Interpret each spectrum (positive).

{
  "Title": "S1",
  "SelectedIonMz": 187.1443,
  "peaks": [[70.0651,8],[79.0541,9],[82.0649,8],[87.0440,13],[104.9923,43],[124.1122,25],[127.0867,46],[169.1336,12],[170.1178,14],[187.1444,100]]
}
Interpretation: Assigned ions: 127.0867 C6H11N2O+, 124.1122 C8H14N+. Ion formula probably C9H19N2O2+. The spectrum may be mixed. Retention time: 6.8 min. Energy setting: 35.

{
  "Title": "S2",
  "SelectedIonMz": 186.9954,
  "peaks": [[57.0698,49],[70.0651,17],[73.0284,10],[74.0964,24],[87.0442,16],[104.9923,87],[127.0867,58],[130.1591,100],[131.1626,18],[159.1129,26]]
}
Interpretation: Not annotated. Retention time: 7.9 min. Energy setting: 35.

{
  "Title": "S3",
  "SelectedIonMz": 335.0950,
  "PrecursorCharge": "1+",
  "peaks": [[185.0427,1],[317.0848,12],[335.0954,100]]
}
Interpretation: Losses from the precursor: H2O to 317.0848. Fragment formulas: 317.0848 C11H18NaO9+, 185.0427 C6H10NaO5+. Likely formula C11H20O10 ([M+Na]+, ion C11H20NaO10+). Retention time: 8.1 min. Energy setting: 35.
Chance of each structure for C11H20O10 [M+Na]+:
Gaxilose, O=CC(O)C(O)C(CO)OC1OC(CO)C(O)C(O)C1O 0.20
2-O-b-Galactopyranosyl-xylose, OCC1OC(OC2C(O)OCC(O)C2O)C(O)C(O)C1O 0.11
Galactose-beta-1,4-xylose, OCC1OC(OC2COC(O)C(O)C2O)C(O)C(O)C1O 0.09
beta-Gal-(1->3)-Ara, OCC1OC(OC2C(O)COC(O)C2O)C(O)C(O)C1O 0.08
something else 0.52

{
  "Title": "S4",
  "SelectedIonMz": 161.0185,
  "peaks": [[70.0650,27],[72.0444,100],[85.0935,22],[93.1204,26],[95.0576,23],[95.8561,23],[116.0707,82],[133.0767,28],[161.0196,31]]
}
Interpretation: No confident match or formula. Retention time: 7.0 min. Energy setting: 35.

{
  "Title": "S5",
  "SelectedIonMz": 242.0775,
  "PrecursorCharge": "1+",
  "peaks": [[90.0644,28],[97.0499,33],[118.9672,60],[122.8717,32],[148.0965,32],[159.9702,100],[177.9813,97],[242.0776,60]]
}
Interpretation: Reads as inorganic or metal-containing ion. A better scan would help confirm this. Retention time: 6.8 min. Energy setting: 35.

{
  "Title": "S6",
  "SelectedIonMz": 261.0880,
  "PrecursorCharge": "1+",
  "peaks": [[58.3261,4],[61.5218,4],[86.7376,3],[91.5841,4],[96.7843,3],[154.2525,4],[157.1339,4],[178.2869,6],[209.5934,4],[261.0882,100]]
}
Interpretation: Composition C8H18N2NaO4S+; not identified further. A better scan would help confirm this. Retention time: 7.6 min. Energy setting: 35.

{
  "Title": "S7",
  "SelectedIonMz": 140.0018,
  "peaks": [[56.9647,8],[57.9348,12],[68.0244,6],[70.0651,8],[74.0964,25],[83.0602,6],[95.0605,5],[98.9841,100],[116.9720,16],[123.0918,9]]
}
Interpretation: Reads as inorganic or metal-containing ion. Retention time: 8.0 min. Energy setting: 35.

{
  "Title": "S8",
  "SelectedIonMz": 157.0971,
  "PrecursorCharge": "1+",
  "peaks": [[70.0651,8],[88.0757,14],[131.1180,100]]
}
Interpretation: Peaks explained: 88.0757 C4H10NO+, 70.0651 C4H8N+. Composition C7H13N2O2+; not identified further. Some main peaks are unassigned, so the spectrum may be mixed. Retention time: 6.7 min. Energy setting: 35.

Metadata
Sample origin: Homo sapiens
Instrument: Thermo Orbitrap Fusion Lumos Tribrid
Study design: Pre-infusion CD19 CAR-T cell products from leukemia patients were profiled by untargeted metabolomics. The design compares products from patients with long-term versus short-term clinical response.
Method: HILIC positive mode
Clinical group: leukemia
Material: pre-infusion CD19 CAR-T cells
Sample: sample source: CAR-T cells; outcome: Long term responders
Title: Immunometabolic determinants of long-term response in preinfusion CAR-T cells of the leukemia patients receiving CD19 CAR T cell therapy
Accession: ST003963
